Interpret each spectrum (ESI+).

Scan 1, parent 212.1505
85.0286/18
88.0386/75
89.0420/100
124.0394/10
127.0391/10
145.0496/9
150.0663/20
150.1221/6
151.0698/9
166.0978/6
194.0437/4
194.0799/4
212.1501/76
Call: By mass alone: 166.0978 C8H12N3O+. No formula scored well. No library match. Retention 52 s.

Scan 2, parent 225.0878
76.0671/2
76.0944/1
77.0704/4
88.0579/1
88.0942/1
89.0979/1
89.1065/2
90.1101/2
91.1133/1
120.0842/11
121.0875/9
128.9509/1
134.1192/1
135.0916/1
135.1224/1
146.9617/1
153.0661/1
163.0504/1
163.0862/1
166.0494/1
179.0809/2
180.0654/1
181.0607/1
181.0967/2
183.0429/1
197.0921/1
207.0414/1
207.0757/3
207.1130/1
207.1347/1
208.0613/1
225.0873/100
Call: Composition C10H13N2O4+; not identified further. This scan alone may not settle the call. Retention 53 s.

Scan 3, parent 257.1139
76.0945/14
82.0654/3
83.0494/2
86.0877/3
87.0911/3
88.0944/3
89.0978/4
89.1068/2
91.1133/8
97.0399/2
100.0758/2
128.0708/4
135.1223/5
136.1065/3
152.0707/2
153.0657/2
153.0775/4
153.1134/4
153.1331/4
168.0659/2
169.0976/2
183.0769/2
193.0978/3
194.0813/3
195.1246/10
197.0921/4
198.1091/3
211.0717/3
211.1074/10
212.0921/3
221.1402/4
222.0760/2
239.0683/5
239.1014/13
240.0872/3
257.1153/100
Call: Precursor loses NH3 to 240.0872, CH2O2 to 211.1074, C2H4O2 to 197.0921, C5H7NO3 to 128.0708. By mass alone: 169.0976 C8H13N2O2+, 168.0659 C8H10NO3+, 153.1134 C7H13N4+, 153.0775 C6H9N4O+, 153.0657 C7H9N2O2+, 152.0707 C8H10NO2+, 128.0708 C6H10NO2+, 100.0758 C5H10NO+, 97.0399 C4H5N2O+, 83.0494 C5H7O+, 82.0654 C5H8N+. No formula scored well. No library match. Retention 53 s.

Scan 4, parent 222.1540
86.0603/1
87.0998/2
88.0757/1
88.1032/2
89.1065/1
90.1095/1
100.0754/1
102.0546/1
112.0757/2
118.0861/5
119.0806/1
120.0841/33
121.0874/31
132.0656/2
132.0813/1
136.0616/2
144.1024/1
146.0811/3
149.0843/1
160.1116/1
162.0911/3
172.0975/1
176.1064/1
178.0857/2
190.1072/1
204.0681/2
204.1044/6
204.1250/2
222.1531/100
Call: By mass alone: 118.0861 C5H12NO2+. No formula scored well. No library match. Retention 55 s.

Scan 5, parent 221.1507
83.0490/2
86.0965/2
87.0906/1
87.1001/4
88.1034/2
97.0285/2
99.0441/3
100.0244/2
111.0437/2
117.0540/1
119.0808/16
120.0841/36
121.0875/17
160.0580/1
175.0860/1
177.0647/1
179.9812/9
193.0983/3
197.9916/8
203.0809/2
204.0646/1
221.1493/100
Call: By mass alone: 99.0441 C5H7O2+, 86.0965 C5H12N+. No formula scored well. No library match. Retention 55 s.

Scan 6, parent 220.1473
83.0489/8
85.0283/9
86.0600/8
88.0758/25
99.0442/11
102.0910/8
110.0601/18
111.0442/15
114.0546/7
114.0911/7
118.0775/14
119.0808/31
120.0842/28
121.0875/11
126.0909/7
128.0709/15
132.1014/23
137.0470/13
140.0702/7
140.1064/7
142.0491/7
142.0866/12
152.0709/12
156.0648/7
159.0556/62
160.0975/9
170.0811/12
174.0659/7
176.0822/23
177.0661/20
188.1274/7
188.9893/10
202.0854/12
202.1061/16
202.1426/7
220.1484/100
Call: By mass alone: 114.0911 C6H12NO+, 102.0910 C5H12NO+, 88.0758 C4H10NO+, 86.0600 C4H8NO+. No formula scored well. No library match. Retention 56 s.

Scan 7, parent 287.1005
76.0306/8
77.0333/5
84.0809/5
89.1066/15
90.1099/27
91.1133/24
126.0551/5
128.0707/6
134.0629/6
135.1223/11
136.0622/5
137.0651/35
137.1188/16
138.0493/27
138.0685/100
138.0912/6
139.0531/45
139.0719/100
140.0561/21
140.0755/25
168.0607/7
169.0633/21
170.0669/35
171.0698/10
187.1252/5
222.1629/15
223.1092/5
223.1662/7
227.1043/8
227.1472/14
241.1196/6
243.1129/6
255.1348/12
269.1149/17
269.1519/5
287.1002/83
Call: Tentative composition C13H16N2NaO4+. This ion alone may not settle the call. Retention 58 s.

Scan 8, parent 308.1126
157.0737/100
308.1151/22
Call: Ranked ion formulas (unconfirmed): C15H18NO6+ (76% of fragment height). The first would be C15H17NO6 as [M+H]+. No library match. Retention 59 s.

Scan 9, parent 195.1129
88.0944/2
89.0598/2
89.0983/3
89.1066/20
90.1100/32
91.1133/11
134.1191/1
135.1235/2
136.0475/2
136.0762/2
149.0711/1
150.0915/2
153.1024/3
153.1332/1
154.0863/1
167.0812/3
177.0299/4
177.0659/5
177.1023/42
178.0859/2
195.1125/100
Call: Likely formula C10H14N2O2 ([M+H]+, ion C10H15N2O2+). Retention 69 s.

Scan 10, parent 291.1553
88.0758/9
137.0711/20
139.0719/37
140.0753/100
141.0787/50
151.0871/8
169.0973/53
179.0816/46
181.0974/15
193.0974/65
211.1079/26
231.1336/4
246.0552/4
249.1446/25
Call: Likely formula C12H22N2O6 ([M+H]+, ion C12H23N2O6+). Retention 70 s.
Peak assignments: 88.0758 C4H10NO+; 137.0711 C7H9N2O+; 139.0719 C3H11N2O4+; 151.0871 C8H11N2O+; 169.0973 C8H13N2O2+; 179.0816 C9H11N2O2+; 181.0974 C9H13N2O2+; 193.0974 C10H13N2O2+ (C2H10O4 lost); 211.1079 C10H15N2O3+ (C2H8O3 lost); 249.1446 C10H21N2O5+ (C2H2O lost)

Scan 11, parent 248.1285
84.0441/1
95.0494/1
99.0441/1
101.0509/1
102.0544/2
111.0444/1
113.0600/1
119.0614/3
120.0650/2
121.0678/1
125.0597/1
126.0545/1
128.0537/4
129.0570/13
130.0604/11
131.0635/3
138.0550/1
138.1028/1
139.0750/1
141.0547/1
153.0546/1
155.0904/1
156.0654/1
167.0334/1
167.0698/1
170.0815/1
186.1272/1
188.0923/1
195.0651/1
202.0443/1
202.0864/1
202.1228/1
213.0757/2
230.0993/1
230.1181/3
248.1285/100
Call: Likely formula C14H17NO3 ([M+H]+, ion C14H18NO3+). Retention 81 s.

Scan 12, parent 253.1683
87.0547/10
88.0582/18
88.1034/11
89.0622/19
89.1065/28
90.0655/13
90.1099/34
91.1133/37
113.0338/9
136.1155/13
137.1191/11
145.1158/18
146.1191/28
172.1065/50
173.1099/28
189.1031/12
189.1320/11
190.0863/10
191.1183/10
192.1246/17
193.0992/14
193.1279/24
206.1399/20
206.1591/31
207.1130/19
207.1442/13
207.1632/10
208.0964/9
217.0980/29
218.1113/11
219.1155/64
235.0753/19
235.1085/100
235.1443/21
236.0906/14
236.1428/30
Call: Precursor loses NH3 to 236.1428. No formula scored well. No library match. Retention 110 s.

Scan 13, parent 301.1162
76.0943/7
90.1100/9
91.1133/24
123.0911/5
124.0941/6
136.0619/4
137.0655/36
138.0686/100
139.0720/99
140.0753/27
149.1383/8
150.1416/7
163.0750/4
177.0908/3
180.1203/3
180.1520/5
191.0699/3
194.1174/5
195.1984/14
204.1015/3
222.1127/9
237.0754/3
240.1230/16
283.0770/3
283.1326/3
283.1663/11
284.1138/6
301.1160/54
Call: Tentative composition C14H18N2NaO4+. This ion alone may not settle the call. Retention 114 s.
Peak assignments: 138.0686 C8H10O2+•; 139.0720 C3H11N2O4+; 194.1174 C11H16NO2+; 222.1127 C12H16NO3+ (C2H2NNaO lost); 301.1160 C14H18N2NaO4+ (precursor)

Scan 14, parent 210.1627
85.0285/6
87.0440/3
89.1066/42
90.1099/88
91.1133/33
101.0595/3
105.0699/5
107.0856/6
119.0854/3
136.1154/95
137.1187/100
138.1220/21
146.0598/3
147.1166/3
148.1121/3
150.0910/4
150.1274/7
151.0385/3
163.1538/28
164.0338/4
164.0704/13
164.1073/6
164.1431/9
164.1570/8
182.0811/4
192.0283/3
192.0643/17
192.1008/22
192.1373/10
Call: No formula scored well. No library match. Retention 117 s.

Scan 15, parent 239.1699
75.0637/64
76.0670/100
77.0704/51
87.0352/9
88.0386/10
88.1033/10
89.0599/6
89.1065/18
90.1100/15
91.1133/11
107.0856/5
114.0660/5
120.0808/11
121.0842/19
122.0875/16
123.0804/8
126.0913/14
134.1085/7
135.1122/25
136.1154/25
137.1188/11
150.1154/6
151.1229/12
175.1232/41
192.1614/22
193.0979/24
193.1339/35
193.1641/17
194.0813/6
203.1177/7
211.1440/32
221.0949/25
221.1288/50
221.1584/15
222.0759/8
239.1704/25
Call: Precursor loses H2O to 221.1584, CH2O2 to 193.1641. No formula scored well. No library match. Retention 118 s.

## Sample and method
Source given for the study: environmental samples
MS platform: Q Exactive
Study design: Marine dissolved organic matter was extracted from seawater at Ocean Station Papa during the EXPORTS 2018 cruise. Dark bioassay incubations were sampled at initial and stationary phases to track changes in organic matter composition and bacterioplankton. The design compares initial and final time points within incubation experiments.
Time: initial
Material: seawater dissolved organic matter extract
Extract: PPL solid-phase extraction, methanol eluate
Setting: dark incubation experiment
Title: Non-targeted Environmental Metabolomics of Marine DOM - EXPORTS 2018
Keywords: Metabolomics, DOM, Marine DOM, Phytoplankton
